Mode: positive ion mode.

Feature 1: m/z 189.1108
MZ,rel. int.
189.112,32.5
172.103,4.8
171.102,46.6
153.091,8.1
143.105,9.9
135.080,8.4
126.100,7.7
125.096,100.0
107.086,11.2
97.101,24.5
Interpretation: C9H17O4+; most likely C9H16O4 as [M+H]+. No structure assigned. Eluted at 183 s.
Peak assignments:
  97.101 C7H13+ (loss of C2H4O4)
  107.086 C8H11+ (loss of CH6O4)
  125.096 C8H13O+ (loss of CH2O2 + H2O)
  135.080 C9H11O+ (loss of 3 H2O)
  143.105 C8H15O2+ (loss of CH2O2)
  153.091 C9H13O2+ (loss of 2 H2O)
  171.102 C9H15O3+ (loss of H2O)
  189.112 C9H17O4+ (precursor)

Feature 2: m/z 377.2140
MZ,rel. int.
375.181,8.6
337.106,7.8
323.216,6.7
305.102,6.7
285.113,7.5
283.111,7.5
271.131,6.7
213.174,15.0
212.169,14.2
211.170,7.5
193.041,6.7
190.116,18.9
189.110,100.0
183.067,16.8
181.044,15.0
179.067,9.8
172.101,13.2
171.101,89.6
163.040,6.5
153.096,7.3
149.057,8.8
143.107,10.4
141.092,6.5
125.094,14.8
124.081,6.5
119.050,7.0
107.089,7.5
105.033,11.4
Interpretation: Ion formula probably C18H33O8+. A better scan would help confirm this. Eluted at 183 s.
Peak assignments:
  105.033 C7H5O+
  119.050 C8H7O+
  125.094 C8H13O+
  141.092 C8H13O2+
  143.107 C8H15O2+
  171.101 C9H15O3+
  179.067 C10H11O3+
  189.110 C9H17O4+
  211.170 C13H23O2+

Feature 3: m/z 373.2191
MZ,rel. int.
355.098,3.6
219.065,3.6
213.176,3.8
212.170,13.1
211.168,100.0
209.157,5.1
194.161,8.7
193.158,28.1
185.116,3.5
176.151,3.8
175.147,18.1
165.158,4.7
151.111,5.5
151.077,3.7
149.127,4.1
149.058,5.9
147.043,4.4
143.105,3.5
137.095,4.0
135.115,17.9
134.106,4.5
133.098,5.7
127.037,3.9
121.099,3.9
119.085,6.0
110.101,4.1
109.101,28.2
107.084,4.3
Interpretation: Tentatively CC1=C(CCC(C)OC2OC(CO)C(O)C(O)C2O)C(C)(C)CC(=O)C1 or a related isomer (C19H32O7, [M+H]+). Class: Fatty Acyls. Eluted at 185 s.
Structure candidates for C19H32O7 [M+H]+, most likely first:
  CC1=C(CCC(C)OC2OC(CO)C(O)C(O)C2O)C(C)(C)CC(=O)C1 0.54
  other 0.46
Peak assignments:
  107.084 C8H11+
  109.101 C8H13+
  119.085 C9H11+
  135.115 C10H15+
  147.043 C9H7O2+
  149.058 C9H9O2+
  151.111 C10H15O+
  175.147 C13H19+
  193.158 C13H21O+
  211.168 C13H23O2+

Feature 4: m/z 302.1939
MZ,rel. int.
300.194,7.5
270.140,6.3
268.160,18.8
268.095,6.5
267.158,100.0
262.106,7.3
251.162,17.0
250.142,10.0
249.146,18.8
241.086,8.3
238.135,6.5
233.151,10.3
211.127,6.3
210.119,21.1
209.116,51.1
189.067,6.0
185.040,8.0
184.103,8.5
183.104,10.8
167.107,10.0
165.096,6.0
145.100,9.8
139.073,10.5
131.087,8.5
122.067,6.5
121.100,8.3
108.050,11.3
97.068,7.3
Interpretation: Ion formula probably C15H28NO5+. Eluted at 185 s.
Peak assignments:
  121.100 C9H13+
  139.073 C8H11O2+
  145.100 C11H13+
  167.107 C10H15O2+
  209.116 C12H17O3+ (loss of C3H11NO2)
  249.146 C15H21O3+ (loss of 2 H2O + NH3)
  250.142 C14H20NO3+ (loss of CH8O2)
  267.158 C15H23O4+ (loss of H2O + NH3)

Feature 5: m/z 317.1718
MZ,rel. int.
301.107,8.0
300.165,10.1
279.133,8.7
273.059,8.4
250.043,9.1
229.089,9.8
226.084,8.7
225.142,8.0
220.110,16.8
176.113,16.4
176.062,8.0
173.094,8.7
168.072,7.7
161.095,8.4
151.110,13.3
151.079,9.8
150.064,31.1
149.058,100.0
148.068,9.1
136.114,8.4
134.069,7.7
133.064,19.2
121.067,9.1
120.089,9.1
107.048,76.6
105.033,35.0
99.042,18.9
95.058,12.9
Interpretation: C19H25O4+; most likely C19H24O4 as [M+H]+. No structure assigned. A better scan would help confirm this. Eluted at 186 s.
Peak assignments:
  99.042 C5H7O2+
  105.033 C7H5O+
  107.048 C7H7O+
  133.064 C9H9O+
  149.058 C9H9O2+
  151.110 C10H15O+
  161.095 C11H13O+
  173.094 C12H13O+

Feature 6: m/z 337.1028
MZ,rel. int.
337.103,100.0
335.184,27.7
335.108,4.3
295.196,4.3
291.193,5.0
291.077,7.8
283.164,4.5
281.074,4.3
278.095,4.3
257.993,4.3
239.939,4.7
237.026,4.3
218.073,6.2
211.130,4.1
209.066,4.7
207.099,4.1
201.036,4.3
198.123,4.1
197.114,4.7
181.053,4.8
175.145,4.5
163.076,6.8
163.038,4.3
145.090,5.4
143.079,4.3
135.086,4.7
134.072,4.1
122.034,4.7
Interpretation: Ion formula probably C18H18NaO5+. Another ion of the same compound would help confirm this. Eluted at 188 s.

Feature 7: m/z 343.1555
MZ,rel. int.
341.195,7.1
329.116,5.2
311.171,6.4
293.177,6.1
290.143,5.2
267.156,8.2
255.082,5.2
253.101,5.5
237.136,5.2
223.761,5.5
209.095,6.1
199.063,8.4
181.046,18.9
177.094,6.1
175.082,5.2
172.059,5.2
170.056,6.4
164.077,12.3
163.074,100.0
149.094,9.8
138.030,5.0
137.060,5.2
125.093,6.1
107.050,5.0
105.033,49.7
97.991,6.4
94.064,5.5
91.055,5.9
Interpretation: Likely Di(propylene glycol) dibenzoate, CC(COCC(C)OC(=O)c1ccccc1)OC(=O)c1ccccc1 or a close isomer (C20H22O5, [M+H]+). Eluted at 188 s.
Structure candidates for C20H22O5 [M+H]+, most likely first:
  Di(propylene glycol) dibenzoate, CC(COCC(C)OC(=O)c1ccccc1)OC(=O)c1ccccc1 0.45
  3-(3-benzoyloxypropoxy)propyl benzoate, O=C(OCCCOCCCOC(=O)c1ccccc1)c1ccccc1 0.10
  2-(2-benzoyloxypropoxy)propyl benzoate, CC(COC(=O)c1ccccc1)OCC(C)OC(=O)c1ccccc1 0.08
  other 0.37
Peak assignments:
  91.055 C7H7+
  105.033 C7H5O+
  107.050 C7H7O+
  137.060 C8H9O2+
  149.094 C10H13O+
  163.074 C10H11O2+
  209.095 C15H13O+
  253.101 C20H13+ (loss of H10O5)

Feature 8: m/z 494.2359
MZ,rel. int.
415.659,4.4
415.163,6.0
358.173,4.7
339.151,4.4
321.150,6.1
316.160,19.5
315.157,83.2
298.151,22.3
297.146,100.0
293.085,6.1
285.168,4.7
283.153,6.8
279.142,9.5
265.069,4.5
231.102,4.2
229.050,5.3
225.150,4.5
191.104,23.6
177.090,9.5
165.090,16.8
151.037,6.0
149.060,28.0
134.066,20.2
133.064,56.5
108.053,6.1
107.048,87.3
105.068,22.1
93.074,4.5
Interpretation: Tentatively O=C(CCc1ccc(O)cc1)CC(CCc1ccc(O)cc1)OC1OC(CO)C(O)C(O)C1O or a related isomer (C25H32O9, [M+NH4]+). Class: Diarylheptanoids. Eluted at 190 s.
Structure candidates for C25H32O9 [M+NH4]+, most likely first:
  O=C(CCc1ccc(O)cc1)CC(CCc1ccc(O)cc1)OC1OC(CO)C(O)C(O)C1O 0.59
  other 0.41
Peak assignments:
  105.068 C8H9+
  107.048 C7H7O+
  133.064 C9H9O+
  149.060 C9H9O2+
  151.037 C8H7O3+
  165.090 C10H13O2+
  177.090 C11H13O2+
  191.104 C12H15O2+
  229.050 C13H9O4+
  231.102 C14H15O3+
  265.069 C13H13O6+
  279.142 C12H23O7+
  283.153 C15H23O5+
  285.168 C15H25O5+
  293.085 C11H17O9+
  297.146 C19H21O3+
  315.157 C19H23O4+
  321.150 C14H25O8+

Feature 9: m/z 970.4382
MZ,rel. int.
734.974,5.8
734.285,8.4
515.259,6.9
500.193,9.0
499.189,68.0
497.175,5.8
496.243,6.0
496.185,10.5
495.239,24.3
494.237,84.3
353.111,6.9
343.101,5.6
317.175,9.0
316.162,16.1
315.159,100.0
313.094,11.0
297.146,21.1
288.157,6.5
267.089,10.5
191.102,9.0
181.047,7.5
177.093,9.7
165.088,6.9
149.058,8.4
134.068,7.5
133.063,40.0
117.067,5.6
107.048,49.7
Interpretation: Tentatively O=C(CCc1ccc(O)cc1)CC(CCc1ccc(O)cc1)OC1OC(CO)C(O)C(O)C1O or a related isomer (C25H32O9, [2M+NH4]+). Another ion of the same compound would help confirm this. Eluted at 190 s.
Peak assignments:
  107.048 C7H7O+
  133.063 C9H9O+
  149.058 C9H9O2+
  181.047 C9H9O4+
  288.157 C17H22NO3+
  297.146 C19H21O3+
  315.159 C19H23O4+
  317.175 C19H25O4+
  343.101 C15H19O9+
  353.111 C24H17O3+

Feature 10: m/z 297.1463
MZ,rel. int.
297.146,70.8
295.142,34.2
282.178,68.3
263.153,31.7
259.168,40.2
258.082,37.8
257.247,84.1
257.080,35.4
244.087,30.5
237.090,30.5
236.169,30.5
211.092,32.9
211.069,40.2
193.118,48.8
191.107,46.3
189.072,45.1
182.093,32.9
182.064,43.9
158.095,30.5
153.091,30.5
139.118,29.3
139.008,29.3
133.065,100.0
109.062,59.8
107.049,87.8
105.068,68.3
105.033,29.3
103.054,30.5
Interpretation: Ion formula probably C19H21O3+. A better scan would help confirm this. Much of the strong signal is not assigned to this ion. Eluted at 191 s.

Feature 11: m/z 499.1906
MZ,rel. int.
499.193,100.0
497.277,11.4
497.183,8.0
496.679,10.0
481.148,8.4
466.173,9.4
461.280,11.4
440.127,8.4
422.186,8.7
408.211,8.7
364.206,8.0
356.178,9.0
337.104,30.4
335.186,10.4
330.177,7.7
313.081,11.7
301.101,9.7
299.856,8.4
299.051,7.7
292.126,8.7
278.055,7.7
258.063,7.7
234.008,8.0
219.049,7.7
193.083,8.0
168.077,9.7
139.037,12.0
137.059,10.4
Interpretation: Tentatively O=C(CCc1ccc(O)cc1)CC(CCc1ccc(O)cc1)OC1OC(CO)C(O)C(O)C1O or a related isomer (C25H32O9, [M+Na]+). Another ion of the same compound would help confirm this. Eluted at 191 s.
Peak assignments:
  137.059 C8H9O2+
  301.101 C15H18NaO5+
  335.186 C19H27O5+
  337.104 C18H18NaO5+
  499.193 C25H32NaO9+ (precursor)

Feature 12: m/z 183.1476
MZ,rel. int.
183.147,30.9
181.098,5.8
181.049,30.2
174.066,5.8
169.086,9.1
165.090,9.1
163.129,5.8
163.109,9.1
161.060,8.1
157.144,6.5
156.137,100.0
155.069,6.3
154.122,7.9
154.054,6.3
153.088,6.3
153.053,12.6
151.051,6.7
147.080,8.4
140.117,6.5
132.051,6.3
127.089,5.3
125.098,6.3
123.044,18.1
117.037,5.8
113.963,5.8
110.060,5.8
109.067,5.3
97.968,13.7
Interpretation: C10H19N2O+; most likely C10H18N2O as [M+H]+. No structure assigned. A better scan would help confirm this. Eluted at 192 s.
Peak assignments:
  110.060 C6H8NO+ (loss of C4H11N)
  154.122 C9H16NO+ (loss of CH3N)
  156.137 C9H18NO+ (loss of HCN)
  183.147 C10H19N2O+ (precursor)

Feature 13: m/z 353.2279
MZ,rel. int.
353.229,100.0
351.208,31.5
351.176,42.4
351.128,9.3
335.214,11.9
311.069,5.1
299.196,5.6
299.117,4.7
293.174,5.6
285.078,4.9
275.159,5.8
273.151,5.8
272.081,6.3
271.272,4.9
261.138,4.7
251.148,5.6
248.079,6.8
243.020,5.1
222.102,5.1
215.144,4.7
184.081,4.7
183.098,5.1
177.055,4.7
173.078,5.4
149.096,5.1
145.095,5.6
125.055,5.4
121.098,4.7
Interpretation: Ion formula probably C20H33O5+. A better scan would help confirm this. Eluted at 192 s.

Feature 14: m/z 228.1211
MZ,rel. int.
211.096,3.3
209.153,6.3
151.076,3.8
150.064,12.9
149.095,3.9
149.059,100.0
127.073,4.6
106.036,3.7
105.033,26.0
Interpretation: Likely 2-(2-Hydroxyethoxy)ethyl benzoate, O=C(OCCOCCO)c1ccccc1 (C11H14O4, [M+NH4]+). Class: Benzene and substituted derivatives. Eluted at 195 s.
Structure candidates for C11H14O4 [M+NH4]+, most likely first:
  2-(2-Hydroxyethoxy)ethyl benzoate, O=C(OCCOCCO)c1ccccc1 0.79
  other 0.21
Peak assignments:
  105.033 C7H5O+ benzoyl
  127.073 C7H11O2+
  149.059 C9H9O2+ (*CCOC(=O)c1ccccc1)

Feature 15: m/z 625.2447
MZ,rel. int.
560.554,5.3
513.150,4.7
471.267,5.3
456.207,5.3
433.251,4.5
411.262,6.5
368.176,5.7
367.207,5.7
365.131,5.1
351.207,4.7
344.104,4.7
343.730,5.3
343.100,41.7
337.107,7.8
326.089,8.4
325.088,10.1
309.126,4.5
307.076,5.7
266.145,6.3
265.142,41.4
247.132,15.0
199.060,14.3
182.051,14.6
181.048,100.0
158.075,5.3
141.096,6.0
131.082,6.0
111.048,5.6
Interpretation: Ion formula probably C30H41O14+. Eluted at 196 s.
Structure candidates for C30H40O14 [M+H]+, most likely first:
  COc1cc(C(=O)OCC2OC(OC3CC4(C)COC(C)(C3)C4(O)C=CC(C)=CC(=O)O)C(O)C(O)C2O)cc(OC)c1O 0.32
  other 0.68
Peak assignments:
  181.048 C9H9O4+
  199.060 C9H11O5+
  247.132 C15H19O3+
  265.142 C15H21O4+
  309.126 C23H17O+
  337.107 C20H17O5+
  343.100 C15H19O9+
  351.207 C27H27+
  365.131 C11H25O13+
  433.251 C25H37O6+

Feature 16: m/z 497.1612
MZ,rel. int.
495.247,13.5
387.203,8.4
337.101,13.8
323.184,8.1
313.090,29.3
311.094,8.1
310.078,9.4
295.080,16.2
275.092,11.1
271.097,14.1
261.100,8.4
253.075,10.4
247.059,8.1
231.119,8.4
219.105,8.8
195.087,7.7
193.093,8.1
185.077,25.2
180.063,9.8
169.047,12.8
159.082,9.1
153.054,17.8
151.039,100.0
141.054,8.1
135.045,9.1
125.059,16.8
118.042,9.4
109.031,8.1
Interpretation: Ion formula probably C23H29O12+. A better scan would help confirm this. Eluted at 196 s.
Structure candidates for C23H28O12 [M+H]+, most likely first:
  COc1cc(C(=O)OCC2OC(Oc3cc(OC)c(OC)c(OC)c3)C(O)C(O)C2O)ccc1O 0.11
  other 0.89
Peak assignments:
  125.059 C7H9O2+
  135.045 C8H7O2+
  141.054 C7H9O3+
  151.039 C8H7O3+
  153.054 C8H9O3+
  195.087 C7H15O6+
  231.119 C11H19O5+
  247.059 C13H11O5+
  271.097 C16H15O4+
  275.092 C15H15O5+
  295.080 C14H15O7+
  311.094 C11H19O10+
  313.090 C14H17O8+

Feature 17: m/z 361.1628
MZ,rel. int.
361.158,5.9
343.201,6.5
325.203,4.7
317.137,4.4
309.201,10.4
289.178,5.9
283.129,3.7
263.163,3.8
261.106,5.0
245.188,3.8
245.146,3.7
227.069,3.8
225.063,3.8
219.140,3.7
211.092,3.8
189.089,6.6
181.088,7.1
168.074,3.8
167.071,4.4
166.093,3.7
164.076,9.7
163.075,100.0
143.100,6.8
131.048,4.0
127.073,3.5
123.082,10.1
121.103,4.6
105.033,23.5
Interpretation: Ion formula probably C20H25O6+. Eluted at 199 s.
Peak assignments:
  105.033 C7H5O+
  163.075 C10H11O2+
  167.071 C9H11O3+
  189.089 C12H13O2+
  289.178 C18H25O3+ (loss of C2O3)
  317.137 C18H21O5+ (loss of C2H4O)

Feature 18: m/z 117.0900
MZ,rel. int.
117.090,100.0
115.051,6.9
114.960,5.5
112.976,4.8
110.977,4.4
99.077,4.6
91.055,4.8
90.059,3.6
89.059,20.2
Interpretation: The ion is C6H13O2+. A better scan would help confirm this. Eluted at 203 s.

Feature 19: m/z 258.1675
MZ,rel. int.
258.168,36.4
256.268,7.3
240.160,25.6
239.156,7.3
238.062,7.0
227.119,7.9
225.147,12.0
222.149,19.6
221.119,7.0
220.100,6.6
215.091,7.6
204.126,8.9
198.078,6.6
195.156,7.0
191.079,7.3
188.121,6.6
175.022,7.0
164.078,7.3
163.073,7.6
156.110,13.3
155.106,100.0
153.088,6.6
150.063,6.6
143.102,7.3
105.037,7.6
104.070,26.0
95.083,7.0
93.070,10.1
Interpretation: Ion formula probably C13H24NO4+. A better scan would help confirm this. Eluted at 205 s.
Peak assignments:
  93.070 C7H9+
  95.083 C7H11+
  104.070 C4H10NO2+
  153.088 C9H13O2+
  155.106 C9H15O2+
  163.073 C10H11O2+ (loss of C3H13NO2)
  222.149 C13H20NO2+ (loss of 2 H2O)
  240.160 C13H22NO3+ (loss of H2O)
  258.168 C13H24NO4+ (precursor)

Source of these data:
Organism or sample type: Homo sapiens
Acquired on: maXis
Run details: material: skin swab
Title: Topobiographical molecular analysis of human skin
